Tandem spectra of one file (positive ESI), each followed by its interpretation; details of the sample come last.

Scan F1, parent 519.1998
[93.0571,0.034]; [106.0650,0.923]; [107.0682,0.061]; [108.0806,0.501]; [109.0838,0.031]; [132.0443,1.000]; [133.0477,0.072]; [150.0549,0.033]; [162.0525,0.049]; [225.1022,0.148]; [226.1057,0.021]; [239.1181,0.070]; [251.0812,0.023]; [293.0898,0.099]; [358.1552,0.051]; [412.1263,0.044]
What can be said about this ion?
Fragment formulas: 293.0898 C15H12F3N2O+, 108.0806 C7H10N+, 106.0650 C7H8N+. Likely formula C29H25F3N4O2 ([M+H]+, ion C29H26F3N4O2+). Likely class: Benzene and substituted derivatives. RT 19.0 min.

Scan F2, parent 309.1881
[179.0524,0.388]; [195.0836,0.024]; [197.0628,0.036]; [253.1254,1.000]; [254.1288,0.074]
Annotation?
Best ion formula, uncertain: C18H29O2S+. RT 19.1 min.

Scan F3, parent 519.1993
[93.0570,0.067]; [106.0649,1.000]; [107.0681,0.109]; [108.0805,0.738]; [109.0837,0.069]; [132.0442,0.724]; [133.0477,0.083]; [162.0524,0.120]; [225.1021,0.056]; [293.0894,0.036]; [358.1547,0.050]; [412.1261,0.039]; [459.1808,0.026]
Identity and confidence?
Likely formula C29H25F3N4O2 ([M+H]+, ion C29H26F3N4O2+). Likely class: Benzene and substituted derivatives. RT 19.2 min.

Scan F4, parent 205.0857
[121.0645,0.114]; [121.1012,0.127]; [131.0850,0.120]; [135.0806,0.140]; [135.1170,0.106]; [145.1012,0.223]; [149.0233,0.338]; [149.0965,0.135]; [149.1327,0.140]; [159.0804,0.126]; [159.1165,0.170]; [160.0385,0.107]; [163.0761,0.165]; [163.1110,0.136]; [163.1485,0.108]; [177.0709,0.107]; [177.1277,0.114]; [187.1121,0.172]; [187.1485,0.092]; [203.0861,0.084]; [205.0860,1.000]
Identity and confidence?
Fragment formulas: 149.0965 C10H13O+, 149.0233 C8H5O3+, 135.0806 C9H11O+. Ion formula C12H13O3+; adduct and structure open. RT 19.2 min.

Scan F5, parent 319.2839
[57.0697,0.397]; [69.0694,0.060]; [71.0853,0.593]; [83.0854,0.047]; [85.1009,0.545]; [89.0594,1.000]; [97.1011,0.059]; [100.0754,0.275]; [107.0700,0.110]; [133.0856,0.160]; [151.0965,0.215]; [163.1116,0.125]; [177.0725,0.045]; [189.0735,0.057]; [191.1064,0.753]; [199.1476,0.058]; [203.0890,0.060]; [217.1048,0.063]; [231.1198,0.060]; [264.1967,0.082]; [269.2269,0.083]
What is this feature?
Peaks explained: 151.0965 C6H15O4+, 107.0700 C4H11O3+, 85.1009 C6H13+, 71.0853 C5H11+, 69.0694 C5H9+, 57.0697 C4H9+. Tentatively Triethylene Glycol Monododecyl Ether, CCCCCCCCCCCCOCCOCCOCCO or a related isomer (C18H38O4, [M+H]+). Likely class: Organooxygen compounds. RT 19.3 min.
Candidates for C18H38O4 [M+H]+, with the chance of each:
  Triethylene Glycol Monododecyl Ether, CCCCCCCCCCCCOCCOCCOCCO: 0.27
  2-[2-[2-(10-methylundecoxy)ethoxy]ethoxy]ethanol, CC(C)CCCCCCCCCOCCOCCOCCO: 0.03
  not listed: 0.70

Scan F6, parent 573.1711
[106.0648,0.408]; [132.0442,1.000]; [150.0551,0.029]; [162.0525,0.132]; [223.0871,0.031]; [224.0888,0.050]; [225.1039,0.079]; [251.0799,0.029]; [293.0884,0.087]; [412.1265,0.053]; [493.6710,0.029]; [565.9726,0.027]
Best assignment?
Main product ions: 162.0525 C7H7F3N+, 132.0442 C8H6NO+, 106.0648 C7H8N+. Tentatively O=C(Nc1ccc(Cc2ccc(NC(=O)Nc3ccccc3C(F)(F)F)cc2)cc1)Nc1ccccc1C(F)(F)F (C29H22F6N4O2, [M+H]+). Likely class: Benzene and substituted derivatives. RT 19.4 min.
Candidates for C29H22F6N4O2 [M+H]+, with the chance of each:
  O=C(Nc1ccc(Cc2ccc(NC(=O)Nc3ccccc3C(F)(F)F)cc2)cc1)Nc1ccccc1C(F)(F)F: 0.55
  O=C(Nc1ccc(Cc2ccc(NC(=O)Nc3cccc(C(F)(F)F)c3)cc2)cc1)Nc1cccc(C(F)(F)F)c1: 0.11
  not listed: 0.34

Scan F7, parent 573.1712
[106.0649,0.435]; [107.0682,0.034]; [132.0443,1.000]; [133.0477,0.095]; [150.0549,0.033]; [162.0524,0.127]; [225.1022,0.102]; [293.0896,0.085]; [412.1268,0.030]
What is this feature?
Assigned ions: 132.0443 C8H6NO+, 106.0649 C7H8N+. Tentatively O=C(Nc1ccc(Cc2ccc(NC(=O)Nc3ccccc3C(F)(F)F)cc2)cc1)Nc1ccccc1C(F)(F)F (C29H22F6N4O2, [M+H]+). Likely class: Benzene and substituted derivatives. RT 19.4 min.
Candidates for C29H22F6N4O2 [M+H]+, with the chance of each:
  O=C(Nc1ccc(Cc2ccc(NC(=O)Nc3ccccc3C(F)(F)F)cc2)cc1)Nc1ccccc1C(F)(F)F: 0.55
  O=C(Nc1ccc(Cc2ccc(NC(=O)Nc3cccc(C(F)(F)F)c3)cc2)cc1)Nc1cccc(C(F)(F)F)c1: 0.11
  not listed: 0.34

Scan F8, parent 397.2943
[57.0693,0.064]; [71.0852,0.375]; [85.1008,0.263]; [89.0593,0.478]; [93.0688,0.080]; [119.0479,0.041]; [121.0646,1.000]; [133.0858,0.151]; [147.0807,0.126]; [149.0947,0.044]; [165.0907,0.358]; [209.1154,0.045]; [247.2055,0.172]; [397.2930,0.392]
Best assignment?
Tentatively nonoxynol 4, CCCCCCCCCc1ccc(OCCOCCOCCOCCO)cc1 or a related isomer (C23H40O5, [M+H]+). RT 19.5 min.
Candidates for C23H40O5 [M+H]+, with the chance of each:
  CCCCCCC(C)(C)c1ccc(OCCOCCOCCOCCO)cc1: 0.17
  nonoxynol 4, CCCCCCCCCc1ccc(OCCOCCOCCOCCO)cc1: 0.15
  not listed: 0.68

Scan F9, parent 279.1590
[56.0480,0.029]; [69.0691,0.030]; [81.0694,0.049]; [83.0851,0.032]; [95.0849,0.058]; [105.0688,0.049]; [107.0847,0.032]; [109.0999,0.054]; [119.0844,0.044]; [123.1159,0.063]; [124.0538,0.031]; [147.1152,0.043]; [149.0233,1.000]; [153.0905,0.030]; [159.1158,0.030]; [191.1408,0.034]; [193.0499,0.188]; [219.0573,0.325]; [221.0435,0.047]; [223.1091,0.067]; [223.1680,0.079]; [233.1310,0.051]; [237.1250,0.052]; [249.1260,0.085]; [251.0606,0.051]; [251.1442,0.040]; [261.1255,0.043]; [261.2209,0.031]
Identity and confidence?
Fragment formulas: 193.0499 C10H9O4+, 149.0233 C8H5O3+. Likely formula C16H22O4 ([M+H]+, ion C16H23O4+). Likely class: Benzene and substituted derivatives. RT 19.5 min.
Candidates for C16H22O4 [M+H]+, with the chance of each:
  Dibutyl phthalate, CCCCOC(=O)c1ccccc1C(=O)OCCCC: 0.18
  Diisobutyl phthalate, CC(C)COC(=O)c1ccccc1C(=O)OCC(C)C: 0.04
  Octyl hydrogen phthalate, CCCCCCCCOC(=O)c1ccccc1C(=O)O: 0.03
  not listed: 0.75

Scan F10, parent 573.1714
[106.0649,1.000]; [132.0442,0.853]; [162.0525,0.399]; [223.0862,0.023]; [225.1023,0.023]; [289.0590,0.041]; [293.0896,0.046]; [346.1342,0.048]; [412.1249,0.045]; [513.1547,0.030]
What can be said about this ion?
Tentatively O=C(Nc1ccc(Cc2ccc(NC(=O)Nc3ccccc3C(F)(F)F)cc2)cc1)Nc1ccccc1C(F)(F)F (C29H22F6N4O2, [M+H]+). Likely class: Benzene and substituted derivatives. RT 19.6 min.
Candidates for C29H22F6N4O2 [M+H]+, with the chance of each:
  O=C(Nc1ccc(Cc2ccc(NC(=O)Nc3ccccc3C(F)(F)F)cc2)cc1)Nc1ccccc1C(F)(F)F: 0.56
  O=C(Nc1ccc(Cc2ccc(NC(=O)Nc3cccc(C(F)(F)F)c3)cc2)cc1)Nc1cccc(C(F)(F)F)c1: 0.11
  not listed: 0.33

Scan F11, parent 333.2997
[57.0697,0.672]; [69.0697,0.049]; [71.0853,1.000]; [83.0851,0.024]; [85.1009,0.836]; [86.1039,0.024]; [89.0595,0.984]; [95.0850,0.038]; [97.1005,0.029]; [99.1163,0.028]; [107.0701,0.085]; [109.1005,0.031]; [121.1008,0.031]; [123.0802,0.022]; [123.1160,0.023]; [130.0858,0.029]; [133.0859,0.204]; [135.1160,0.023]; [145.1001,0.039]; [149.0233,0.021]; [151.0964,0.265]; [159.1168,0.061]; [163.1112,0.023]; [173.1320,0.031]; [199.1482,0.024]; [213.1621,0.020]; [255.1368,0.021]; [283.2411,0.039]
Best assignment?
Tentatively 2-[2-(2-tridecoxyethoxy)ethoxy]ethanol, CCCCCCCCCCCCCOCCOCCOCCO or a related isomer (C19H40O4, [M+H]+). Likely class: Organooxygen compounds. RT 19.6 min.
Candidates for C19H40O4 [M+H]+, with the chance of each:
  2-[2-(2-tridecoxyethoxy)ethoxy]ethanol, CCCCCCCCCCCCCOCCOCCOCCO: 0.63
  2-[2-[2-(11-methyldodecoxy)ethoxy]ethoxy]ethanol, CC(C)CCCCCCCCCCOCCOCCOCCO: 0.04
  not listed: 0.33

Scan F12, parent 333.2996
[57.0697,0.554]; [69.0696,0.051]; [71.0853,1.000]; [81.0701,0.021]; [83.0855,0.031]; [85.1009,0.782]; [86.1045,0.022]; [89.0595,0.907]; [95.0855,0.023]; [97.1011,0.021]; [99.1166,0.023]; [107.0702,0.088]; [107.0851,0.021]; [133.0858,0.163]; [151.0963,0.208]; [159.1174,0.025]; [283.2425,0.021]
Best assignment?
Tentatively 2-[2-(2-tridecoxyethoxy)ethoxy]ethanol, CCCCCCCCCCCCCOCCOCCOCCO or a related isomer (C19H40O4, [M+H]+). Likely class: Organooxygen compounds. RT 19.6 min.
Candidates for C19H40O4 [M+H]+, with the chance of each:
  2-[2-(2-tridecoxyethoxy)ethoxy]ethanol, CCCCCCCCCCCCCOCCOCCOCCO: 0.64
  2-[2-[2-(11-methyldodecoxy)ethoxy]ethoxy]ethanol, CC(C)CCCCCCCCCCOCCOCCOCCO: 0.04
  not listed: 0.32

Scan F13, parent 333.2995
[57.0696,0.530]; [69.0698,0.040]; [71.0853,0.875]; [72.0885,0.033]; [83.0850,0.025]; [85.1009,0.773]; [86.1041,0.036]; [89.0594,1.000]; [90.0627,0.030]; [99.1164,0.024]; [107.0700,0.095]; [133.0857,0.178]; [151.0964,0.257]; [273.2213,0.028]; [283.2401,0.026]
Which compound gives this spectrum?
Fragment formulas: 151.0964 C6H15O4+, 107.0700 C4H11O3+, 85.1009 C6H13+, 71.0853 C5H11+, 69.0698 C5H9+, 57.0696 C4H9+. Tentatively 2-[2-(2-tridecoxyethoxy)ethoxy]ethanol, CCCCCCCCCCCCCOCCOCCOCCO or a related isomer (C19H40O4, [M+H]+). Likely class: Organooxygen compounds. RT 19.8 min.
Candidates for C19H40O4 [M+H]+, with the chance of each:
  2-[2-(2-tridecoxyethoxy)ethoxy]ethanol, CCCCCCCCCCCCCOCCOCCOCCO: 0.64
  2-[2-[2-(11-methyldodecoxy)ethoxy]ethoxy]ethanol, CC(C)CCCCCCCCCCOCCOCCOCCO: 0.04
  not listed: 0.32

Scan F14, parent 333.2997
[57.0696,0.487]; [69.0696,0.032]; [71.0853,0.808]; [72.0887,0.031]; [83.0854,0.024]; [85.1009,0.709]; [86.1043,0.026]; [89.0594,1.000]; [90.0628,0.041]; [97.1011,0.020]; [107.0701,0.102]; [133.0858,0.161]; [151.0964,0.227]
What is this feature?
Fragments: 85.1009 C6H13+, 71.0853 C5H11+, 57.0696 C4H9+. Tentatively 2-[2-(2-tridecoxyethoxy)ethoxy]ethanol, CCCCCCCCCCCCCOCCOCCOCCO or a related isomer (C19H40O4, [M+H]+). Likely class: Organooxygen compounds. RT 19.8 min.
Candidates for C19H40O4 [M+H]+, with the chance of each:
  2-[2-(2-tridecoxyethoxy)ethoxy]ethanol, CCCCCCCCCCCCCOCCOCCOCCO: 0.65
  2-[2-[2-(11-methyldodecoxy)ethoxy]ethoxy]ethanol, CC(C)CCCCCCCCCCOCCOCCOCCO: 0.04
  not listed: 0.31

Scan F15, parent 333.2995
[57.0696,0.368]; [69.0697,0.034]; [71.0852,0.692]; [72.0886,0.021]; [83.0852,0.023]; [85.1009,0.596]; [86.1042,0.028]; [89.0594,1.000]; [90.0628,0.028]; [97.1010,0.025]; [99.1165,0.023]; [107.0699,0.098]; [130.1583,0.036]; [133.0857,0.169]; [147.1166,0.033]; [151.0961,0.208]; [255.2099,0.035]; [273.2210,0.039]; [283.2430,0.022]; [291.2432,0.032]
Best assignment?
Main product ions: 85.1009 C6H13+, 71.0852 C5H11+, 57.0696 C4H9+. Tentatively 2-[2-(2-tridecoxyethoxy)ethoxy]ethanol, CCCCCCCCCCCCCOCCOCCOCCO or a related isomer (C19H40O4, [M+H]+). Likely class: Organooxygen compounds. RT 19.9 min.
Candidates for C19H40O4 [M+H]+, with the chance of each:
  2-[2-(2-tridecoxyethoxy)ethoxy]ethanol, CCCCCCCCCCCCCOCCOCCOCCO: 0.64
  2-[2-[2-(11-methyldodecoxy)ethoxy]ethoxy]ethanol, CC(C)CCCCCCCCCCOCCOCCOCCO: 0.04
  not listed: 0.32

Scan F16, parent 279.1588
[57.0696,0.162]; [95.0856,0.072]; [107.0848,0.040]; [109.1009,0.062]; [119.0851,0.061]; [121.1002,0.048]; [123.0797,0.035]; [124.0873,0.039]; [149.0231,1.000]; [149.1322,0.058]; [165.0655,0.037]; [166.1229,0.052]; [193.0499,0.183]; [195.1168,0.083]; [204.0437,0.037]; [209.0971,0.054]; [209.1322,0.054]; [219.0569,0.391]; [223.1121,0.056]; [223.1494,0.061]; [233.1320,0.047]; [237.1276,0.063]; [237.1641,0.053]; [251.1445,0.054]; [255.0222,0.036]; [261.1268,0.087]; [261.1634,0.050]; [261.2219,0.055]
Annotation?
Tentatively Dibutyl phthalate, CCCCOC(=O)c1ccccc1C(=O)OCCCC or a related isomer (C16H22O4, [M+H]+). Likely class: Benzene and substituted derivatives. RT 20.0 min.
Candidates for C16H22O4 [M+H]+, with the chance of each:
  Dibutyl phthalate, CCCCOC(=O)c1ccccc1C(=O)OCCCC: 0.57
  Diisobutyl phthalate, CC(C)COC(=O)c1ccccc1C(=O)OCC(C)C: 0.06
  not listed: 0.37

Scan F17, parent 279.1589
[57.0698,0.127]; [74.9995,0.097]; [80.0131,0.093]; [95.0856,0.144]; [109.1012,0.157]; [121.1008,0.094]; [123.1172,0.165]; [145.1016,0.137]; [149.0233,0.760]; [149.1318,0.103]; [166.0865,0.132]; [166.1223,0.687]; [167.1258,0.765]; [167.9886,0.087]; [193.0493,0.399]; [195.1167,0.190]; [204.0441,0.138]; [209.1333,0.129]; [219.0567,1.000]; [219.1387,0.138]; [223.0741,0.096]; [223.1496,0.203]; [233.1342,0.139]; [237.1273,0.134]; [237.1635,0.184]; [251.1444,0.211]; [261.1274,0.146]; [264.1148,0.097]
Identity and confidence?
Ion formula C16H23O4+; adduct and structure open. A better scan would help confirm this. RT 20.0 min.

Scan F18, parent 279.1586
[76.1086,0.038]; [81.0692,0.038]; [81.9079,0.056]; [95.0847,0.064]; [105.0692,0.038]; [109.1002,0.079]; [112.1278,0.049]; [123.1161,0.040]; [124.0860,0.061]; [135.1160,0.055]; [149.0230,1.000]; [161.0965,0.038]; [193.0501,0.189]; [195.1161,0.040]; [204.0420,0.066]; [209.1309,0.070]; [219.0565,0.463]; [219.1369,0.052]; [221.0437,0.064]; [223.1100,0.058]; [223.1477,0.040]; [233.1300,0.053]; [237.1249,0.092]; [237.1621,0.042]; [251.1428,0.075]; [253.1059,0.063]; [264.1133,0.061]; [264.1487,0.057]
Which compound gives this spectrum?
Tentatively Dibutyl phthalate, CCCCOC(=O)c1ccccc1C(=O)OCCCC or a related isomer (C16H22O4, [M+H]+). Likely class: Benzene and substituted derivatives. RT 20.1 min.
Candidates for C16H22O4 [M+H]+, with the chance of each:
  Dibutyl phthalate, CCCCOC(=O)c1ccccc1C(=O)OCCCC: 0.22
  Octyl hydrogen phthalate, CCCCCCCCOC(=O)c1ccccc1C(=O)O: 0.04
  Diisobutyl phthalate, CC(C)COC(=O)c1ccccc1C(=O)OCC(C)C: 0.03
  not listed: 0.71

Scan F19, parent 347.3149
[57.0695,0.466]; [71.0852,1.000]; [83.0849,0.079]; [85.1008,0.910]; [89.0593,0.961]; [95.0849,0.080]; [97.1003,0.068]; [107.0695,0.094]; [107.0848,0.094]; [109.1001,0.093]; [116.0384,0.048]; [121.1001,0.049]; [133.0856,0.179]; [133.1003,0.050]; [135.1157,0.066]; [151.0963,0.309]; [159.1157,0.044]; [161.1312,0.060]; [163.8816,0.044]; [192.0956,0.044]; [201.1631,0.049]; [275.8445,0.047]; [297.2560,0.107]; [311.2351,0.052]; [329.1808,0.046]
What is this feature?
Tentatively 2-[2-(2-tetradecoxyethoxy)ethoxy]ethanol, CCCCCCCCCCCCCCOCCOCCOCCO or a related isomer (C20H42O4, [M+H]+). Likely class: Organooxygen compounds. RT 20.2 min.
Candidates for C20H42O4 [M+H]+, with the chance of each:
  2-[2-(2-tetradecoxyethoxy)ethoxy]ethanol, CCCCCCCCCCCCCCOCCOCCOCCO: 0.40
  not listed: 0.60

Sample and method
Source given for the study: environmental samples
MS platform: Q Exactive
Preparation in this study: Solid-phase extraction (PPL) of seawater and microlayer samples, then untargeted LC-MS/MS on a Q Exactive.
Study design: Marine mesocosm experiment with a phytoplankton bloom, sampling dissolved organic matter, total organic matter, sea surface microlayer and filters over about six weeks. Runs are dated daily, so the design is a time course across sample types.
Material: filter
Setting: seaspray mesocosm
Extract: solid-phase extraction (PPL)
Title: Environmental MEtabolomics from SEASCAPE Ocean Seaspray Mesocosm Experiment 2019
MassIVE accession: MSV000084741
